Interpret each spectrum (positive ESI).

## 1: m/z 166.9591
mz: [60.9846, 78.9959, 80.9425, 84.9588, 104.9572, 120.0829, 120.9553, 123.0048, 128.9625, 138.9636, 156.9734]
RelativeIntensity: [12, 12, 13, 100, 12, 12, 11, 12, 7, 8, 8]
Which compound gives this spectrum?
Likely inorganic or metal-containing ion. Retention 28.7 min.

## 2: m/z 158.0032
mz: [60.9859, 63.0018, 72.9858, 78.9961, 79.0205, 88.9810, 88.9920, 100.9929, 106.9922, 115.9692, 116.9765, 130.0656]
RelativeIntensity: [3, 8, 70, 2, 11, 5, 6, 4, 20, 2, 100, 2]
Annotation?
Likely inorganic or metal-containing ion. Retention 28.8 min.

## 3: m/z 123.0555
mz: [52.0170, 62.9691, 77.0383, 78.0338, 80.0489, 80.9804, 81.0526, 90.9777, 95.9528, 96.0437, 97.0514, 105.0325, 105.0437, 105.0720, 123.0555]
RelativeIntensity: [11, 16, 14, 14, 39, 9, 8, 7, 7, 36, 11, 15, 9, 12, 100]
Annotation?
Ion C6H7N2O+, likely [M+H]+ of C6H6N2O; structure open. Retention 28.7 min.

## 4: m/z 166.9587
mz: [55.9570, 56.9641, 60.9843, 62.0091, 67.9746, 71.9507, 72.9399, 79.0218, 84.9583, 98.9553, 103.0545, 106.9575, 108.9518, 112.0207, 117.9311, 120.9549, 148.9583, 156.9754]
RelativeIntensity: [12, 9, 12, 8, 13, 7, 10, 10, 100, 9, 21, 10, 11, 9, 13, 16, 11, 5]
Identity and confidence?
Likely inorganic or metal-containing ion. Retention 28.8 min.

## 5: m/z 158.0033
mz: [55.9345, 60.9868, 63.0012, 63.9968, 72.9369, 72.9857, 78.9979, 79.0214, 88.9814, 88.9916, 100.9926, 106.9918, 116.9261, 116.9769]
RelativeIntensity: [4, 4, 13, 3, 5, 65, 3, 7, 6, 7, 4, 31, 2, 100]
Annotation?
Likely inorganic or metal-containing ion. Retention 28.8 min.

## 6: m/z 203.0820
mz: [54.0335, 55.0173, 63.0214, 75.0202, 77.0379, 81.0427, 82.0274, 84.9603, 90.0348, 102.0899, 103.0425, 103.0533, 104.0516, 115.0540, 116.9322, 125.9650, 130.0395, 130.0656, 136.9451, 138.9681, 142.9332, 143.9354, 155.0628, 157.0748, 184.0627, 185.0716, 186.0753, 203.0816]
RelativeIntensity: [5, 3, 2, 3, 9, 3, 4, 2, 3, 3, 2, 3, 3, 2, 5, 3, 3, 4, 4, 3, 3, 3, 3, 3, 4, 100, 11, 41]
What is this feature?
Likely Vasicinone, O=c1c2ccccc2nc2n1CCC2O (C11H10N2O2, [M+H]+). This scan alone may not settle the call. Retention 28.6 min.
Peak assignments: 54.0335 C3H4N+ | 77.0379 C6H5+ phenyl | 185.0716 C11H9N2O+ | 203.0816 C11H11N2O2+ (precursor)
Possible structures for C11H10N2O2 [M+H]+ (probability): Vasicinone, O=c1c2ccccc2nc2n1CCC2O, p=82% | none of these, p=18%

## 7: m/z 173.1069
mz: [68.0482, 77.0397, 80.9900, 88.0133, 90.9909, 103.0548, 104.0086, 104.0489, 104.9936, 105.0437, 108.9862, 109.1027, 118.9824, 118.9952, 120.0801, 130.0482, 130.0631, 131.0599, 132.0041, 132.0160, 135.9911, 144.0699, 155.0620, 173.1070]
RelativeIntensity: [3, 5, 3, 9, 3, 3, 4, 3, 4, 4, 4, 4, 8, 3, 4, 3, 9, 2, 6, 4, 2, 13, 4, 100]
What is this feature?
Ion formula C11H13N2+; adduct and structure open. This scan alone may not settle the call. Retention 28.8 min.

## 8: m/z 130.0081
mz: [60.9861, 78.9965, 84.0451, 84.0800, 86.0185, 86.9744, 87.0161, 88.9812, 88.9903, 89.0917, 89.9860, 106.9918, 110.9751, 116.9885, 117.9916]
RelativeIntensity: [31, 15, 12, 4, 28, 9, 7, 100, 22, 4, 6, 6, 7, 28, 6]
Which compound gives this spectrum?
Mass differences fit CO2 to 86.0185. Retention 28.6 min.

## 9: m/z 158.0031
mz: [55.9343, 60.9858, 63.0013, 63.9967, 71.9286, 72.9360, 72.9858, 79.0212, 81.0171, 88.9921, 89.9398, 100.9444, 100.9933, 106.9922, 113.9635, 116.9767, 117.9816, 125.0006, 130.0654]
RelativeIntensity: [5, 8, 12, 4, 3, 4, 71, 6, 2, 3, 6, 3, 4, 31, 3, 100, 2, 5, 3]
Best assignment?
Likely inorganic or metal-containing ion. Retention 28.6 min.

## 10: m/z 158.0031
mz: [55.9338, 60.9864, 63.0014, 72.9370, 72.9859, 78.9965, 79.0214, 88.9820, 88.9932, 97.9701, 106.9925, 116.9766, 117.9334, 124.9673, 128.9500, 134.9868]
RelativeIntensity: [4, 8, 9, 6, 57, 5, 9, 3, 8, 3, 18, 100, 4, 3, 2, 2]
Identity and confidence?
Likely inorganic or metal-containing ion. Retention 28.6 min.

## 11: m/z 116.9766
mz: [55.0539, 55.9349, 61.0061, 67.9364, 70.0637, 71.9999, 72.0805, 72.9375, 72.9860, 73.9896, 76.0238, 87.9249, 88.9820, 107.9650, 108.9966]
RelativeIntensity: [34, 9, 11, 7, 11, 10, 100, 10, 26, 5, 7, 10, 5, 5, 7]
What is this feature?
Mass differences fit CO2 to 72.9860. Retention 28.5 min.

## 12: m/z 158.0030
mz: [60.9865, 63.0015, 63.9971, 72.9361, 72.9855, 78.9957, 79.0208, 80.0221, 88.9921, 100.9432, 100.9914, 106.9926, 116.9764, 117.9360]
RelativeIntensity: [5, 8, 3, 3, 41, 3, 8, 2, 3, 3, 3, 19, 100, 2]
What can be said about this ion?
Likely inorganic or metal-containing ion. Retention 28.6 min.

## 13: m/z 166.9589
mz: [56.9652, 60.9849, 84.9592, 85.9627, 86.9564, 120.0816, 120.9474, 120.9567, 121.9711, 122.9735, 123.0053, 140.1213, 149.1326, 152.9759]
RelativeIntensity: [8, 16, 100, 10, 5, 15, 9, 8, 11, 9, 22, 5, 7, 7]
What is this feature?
Likely inorganic or metal-containing ion. Retention 28.7 min.

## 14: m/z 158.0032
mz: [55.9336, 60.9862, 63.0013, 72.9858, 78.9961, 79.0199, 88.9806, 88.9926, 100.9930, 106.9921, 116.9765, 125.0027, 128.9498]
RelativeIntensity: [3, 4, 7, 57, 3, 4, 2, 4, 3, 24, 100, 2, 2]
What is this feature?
Likely inorganic or metal-containing ion. Retention 28.8 min.

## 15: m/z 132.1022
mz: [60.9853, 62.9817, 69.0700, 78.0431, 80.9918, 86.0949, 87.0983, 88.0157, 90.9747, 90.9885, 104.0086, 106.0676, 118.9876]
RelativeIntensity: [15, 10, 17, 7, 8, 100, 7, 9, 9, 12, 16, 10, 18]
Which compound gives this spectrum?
Ion formula C6H14NO2+; adduct and structure open. This scan alone may not settle the call. Retention 28.8 min.

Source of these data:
Organism: Pseudomonas aeruginosa
MS platform: timsTOF Pro
Sample: extract: methanol; material: bacterial cell pellet; method: reversed-phase C18 LC-MS, ESI positive, timsTOF Pro; time: grown to OD600 about 2; medium: LB medium; strain: isolate Psae1837
Title: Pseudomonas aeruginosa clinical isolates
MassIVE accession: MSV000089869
